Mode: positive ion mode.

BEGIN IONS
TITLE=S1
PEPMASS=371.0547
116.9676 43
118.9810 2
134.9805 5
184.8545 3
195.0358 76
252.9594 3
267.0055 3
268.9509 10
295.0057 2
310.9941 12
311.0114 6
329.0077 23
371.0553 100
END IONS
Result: Likely metal adduct ion. (p = 0.78). Retention time: 3.3 min.

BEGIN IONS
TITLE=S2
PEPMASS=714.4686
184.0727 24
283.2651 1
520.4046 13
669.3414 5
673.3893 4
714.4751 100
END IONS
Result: Probably PS O-32:4, C38H68NO9P, as [M+H]+. (p = 0.73). Retention time: 2.9 min.
Peaks: m/z 184.0727 C5H15NO4P+; m/z 714.4751 C38H69NO9P+ (precursor)

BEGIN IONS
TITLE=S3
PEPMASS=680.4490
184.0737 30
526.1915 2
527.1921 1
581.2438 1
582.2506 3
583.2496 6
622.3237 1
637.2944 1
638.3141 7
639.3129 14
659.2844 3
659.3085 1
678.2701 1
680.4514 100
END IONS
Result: Ion formula probably C34H67NO10P+. Retention time: 2.6 min.

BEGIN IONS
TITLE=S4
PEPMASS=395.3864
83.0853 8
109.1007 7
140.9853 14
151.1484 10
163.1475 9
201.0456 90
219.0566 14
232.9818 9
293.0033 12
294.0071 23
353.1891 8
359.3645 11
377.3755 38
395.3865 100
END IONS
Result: Precursor loses H2O to 377.3755, 2 H2O to 359.3645. Low-mass fragments fit 151.1484 C11H19+, 109.1007 C8H13+, 83.0853 C6H11+. No confident formula. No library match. Retention time: 3.7 min.

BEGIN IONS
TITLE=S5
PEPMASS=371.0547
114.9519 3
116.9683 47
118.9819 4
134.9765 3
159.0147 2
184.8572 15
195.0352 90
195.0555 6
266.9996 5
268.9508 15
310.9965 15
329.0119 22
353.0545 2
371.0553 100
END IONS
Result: Likely metal adduct ion. (p = 0.78). Retention time: 2.8 min.

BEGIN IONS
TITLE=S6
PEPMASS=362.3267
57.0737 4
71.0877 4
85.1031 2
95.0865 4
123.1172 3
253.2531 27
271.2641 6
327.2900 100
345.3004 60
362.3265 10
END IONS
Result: Probably MG 17:0, C20H40O4, as [M+NH4]+. (p = 0.83). Retention time: 3.1 min.
Peaks: m/z 253.2531 C17H33O+; m/z 271.2641 C17H35O2+; m/z 327.2900 C20H39O3+; m/z 345.3004 C20H41O4+; m/z 362.3265 C20H44NO4+ (precursor)

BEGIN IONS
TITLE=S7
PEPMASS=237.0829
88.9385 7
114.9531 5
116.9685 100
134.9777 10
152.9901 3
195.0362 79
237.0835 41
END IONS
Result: Probably not a sample metabolite as such: calcium adduct ion, CaC8H21O3S+. (p = 0.93). Retention time: 3.4 min.

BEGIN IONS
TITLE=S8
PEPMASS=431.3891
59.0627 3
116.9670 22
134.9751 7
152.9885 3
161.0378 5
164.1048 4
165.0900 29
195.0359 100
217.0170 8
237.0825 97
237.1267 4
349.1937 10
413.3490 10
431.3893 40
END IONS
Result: Ion formula probably C29H51O2+. Much of the strong signal is not assigned to this ion. Retention time: 3.2 min.

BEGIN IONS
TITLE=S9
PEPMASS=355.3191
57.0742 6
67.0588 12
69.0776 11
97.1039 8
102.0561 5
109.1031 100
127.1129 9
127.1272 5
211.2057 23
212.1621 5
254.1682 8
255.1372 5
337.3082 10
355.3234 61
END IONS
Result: Precursor loses H2O to 337.3082. Low-mass fragments fit 127.1129 C8H15O+. No confident formula. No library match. Retention time: 2.7 min.

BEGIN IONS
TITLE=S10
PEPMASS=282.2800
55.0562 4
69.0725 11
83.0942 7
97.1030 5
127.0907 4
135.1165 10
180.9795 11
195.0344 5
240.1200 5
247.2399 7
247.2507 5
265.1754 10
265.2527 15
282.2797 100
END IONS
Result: Ion formula probably C18H36NO+. Retention time: 2.6 min.

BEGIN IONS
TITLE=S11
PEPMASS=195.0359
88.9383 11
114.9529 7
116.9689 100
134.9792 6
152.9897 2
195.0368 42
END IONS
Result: Likely inorganic or metal-containing ion. (p = 0.80). Retention time: 3.1 min.

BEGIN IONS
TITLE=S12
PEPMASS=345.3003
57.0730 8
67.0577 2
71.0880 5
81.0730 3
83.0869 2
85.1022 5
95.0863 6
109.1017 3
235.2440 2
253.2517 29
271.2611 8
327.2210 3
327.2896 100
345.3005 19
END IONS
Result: A weak lead: MG 17:0, C20H40O4, [M+H]+. (p = 0.62). Retention time: 3.2 min.
Peaks: m/z 85.1022 C6H13+; m/z 95.0863 C7H11+; m/z 253.2517 C17H33O+; m/z 327.2896 C20H39O3+; m/z 345.3005 C20H41O4+ (precursor)

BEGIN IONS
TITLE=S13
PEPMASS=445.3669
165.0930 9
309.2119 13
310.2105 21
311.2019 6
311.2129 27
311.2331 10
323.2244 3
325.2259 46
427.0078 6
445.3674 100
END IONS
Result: Ion formula probably C29H49O3+. This scan alone may not settle the call. Retention time: 3.2 min.

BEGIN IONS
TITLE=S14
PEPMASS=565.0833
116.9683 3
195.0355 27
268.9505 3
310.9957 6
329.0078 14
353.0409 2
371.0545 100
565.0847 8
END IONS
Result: Candidate ion formulas, none certain: C16H27N2O16P2+ 0.14. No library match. Retention time: 3.9 min.

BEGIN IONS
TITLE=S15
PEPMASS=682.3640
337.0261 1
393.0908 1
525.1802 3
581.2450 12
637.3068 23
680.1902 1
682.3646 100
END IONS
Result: Precursor loses C2H7N to 637.3068. Candidate ion formulas, none certain: C31H56NO15+ 0.30. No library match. Retention time: 2.6 min.

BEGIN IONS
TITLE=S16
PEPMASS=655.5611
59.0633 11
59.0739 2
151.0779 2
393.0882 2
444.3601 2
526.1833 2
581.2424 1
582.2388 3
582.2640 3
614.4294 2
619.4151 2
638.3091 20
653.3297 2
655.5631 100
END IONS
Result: The ion is C38H75N2O6+. This ion alone may not settle the call. Retention time: 3.0 min.

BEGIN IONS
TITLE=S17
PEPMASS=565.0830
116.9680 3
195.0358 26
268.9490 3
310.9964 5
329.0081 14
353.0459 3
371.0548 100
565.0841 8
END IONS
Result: Candidate ion formulas, none certain: C27H22N2O8PS+ 0.13. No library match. Retention time: 2.7 min.

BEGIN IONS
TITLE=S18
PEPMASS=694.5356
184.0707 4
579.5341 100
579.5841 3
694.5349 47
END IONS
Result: Ion formula probably C37H77NO8P+. This scan alone may not settle the call. Retention time: 3.0 min.

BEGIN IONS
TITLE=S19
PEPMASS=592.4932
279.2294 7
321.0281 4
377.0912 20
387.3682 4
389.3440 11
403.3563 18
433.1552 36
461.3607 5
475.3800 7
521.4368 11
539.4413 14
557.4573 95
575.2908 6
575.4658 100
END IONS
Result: C36H66NO5+; most likely C36H62O5 as [M+NH4]+. No structure assigned. (p = 0.84). Retention time: 2.8 min.
Peaks: m/z 389.3440 C26H45O2+; m/z 403.3563 C27H47O2+; m/z 461.3607 C29H49O4+; m/z 475.3800 C30H51O4+; m/z 521.4368 C36H57O2+; m/z 557.4573 C36H61O4+; m/z 575.4658 C36H63O5+

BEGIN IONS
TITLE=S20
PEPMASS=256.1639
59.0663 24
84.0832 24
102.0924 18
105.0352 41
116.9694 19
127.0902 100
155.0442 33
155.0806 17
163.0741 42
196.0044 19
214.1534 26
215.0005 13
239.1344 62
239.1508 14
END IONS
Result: Precursor loses C2H2O to 214.1534. Low-mass fragments fit 102.0924 C5H12NO+. No confident formula. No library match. Retention time: 3.1 min.

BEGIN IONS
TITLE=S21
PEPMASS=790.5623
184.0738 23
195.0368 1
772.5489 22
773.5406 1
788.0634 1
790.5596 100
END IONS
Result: Ion formula probably C42H81NO10P+. (p = 0.74). Retention time: 3.4 min.
Peaks: m/z 184.0738 C5H15NO4P+; m/z 772.5489 C42H79NO9P+; m/z 790.5596 C42H81NO10P+ (precursor)

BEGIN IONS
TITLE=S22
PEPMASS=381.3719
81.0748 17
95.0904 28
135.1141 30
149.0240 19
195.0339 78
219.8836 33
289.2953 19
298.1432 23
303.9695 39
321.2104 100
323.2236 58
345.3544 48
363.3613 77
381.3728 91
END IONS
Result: Ion formula probably C25H49O2+. This scan alone may not settle the call. Retention time: 3.3 min.

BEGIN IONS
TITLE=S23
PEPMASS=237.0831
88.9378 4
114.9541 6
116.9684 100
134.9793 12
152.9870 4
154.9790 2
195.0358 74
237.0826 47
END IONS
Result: Probably not a sample metabolite as such: calcium adduct ion, CaC8H21O3S+. (p = 0.93). Retention time: 2.9 min.

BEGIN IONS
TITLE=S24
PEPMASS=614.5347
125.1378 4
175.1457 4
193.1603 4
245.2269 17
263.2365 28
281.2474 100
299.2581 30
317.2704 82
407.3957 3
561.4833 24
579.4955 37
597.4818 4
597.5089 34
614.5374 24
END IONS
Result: C36H72NO6+; most likely C36H68O6 as [M+NH4]+. No structure assigned. (p = 0.90). Retention time: 2.9 min.
Peaks: m/z 245.2269 C18H29+; m/z 263.2365 C18H31O+; m/z 281.2474 C18H33O2+; m/z 299.2581 C18H35O3+; m/z 317.2704 C18H37O4+; m/z 597.5089 C36H69O6+; m/z 614.5374 C36H72NO6+ (precursor)

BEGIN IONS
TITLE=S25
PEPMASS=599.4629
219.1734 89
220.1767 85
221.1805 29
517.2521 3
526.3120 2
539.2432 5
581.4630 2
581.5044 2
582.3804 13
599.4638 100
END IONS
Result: Ion formula probably C36H64NaO5+. This ion alone may not settle the call. Retention time: 3.2 min.

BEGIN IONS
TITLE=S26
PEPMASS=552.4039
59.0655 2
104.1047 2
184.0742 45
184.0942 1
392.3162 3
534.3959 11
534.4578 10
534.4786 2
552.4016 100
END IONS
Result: C28H59NO7P+; most likely C28H58NO7P as [M+H]+. No structure assigned. (p = 0.97). Retention time: 3.1 min.
Peaks: m/z 184.0742 C5H15NO4P+; m/z 534.3959 C28H57NO6P+; m/z 552.4016 C28H59NO7P+ (precursor)

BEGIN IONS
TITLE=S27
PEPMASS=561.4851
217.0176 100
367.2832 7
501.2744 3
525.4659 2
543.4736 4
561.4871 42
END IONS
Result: Ion formula probably C36H65O4+. This scan alone may not settle the call. Much of the strong signal is not assigned to this ion. Retention time: 3.1 min.

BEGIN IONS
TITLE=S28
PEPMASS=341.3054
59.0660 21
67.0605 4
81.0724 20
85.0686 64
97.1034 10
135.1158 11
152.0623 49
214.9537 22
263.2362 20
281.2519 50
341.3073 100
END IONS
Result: Ion formula probably C21H41O3+. This scan alone may not settle the call. Retention time: 3.0 min.

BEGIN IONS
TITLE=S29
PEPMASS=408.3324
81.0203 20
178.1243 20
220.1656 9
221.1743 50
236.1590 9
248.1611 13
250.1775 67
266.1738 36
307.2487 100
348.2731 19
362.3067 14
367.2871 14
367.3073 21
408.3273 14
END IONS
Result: Candidate ion formulas, none certain: C21H46NO6+ 0.29. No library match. Retention time: 3.2 min.

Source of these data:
Species: Homo sapiens
Method: QTOF positive mode
Material: plasma
Title: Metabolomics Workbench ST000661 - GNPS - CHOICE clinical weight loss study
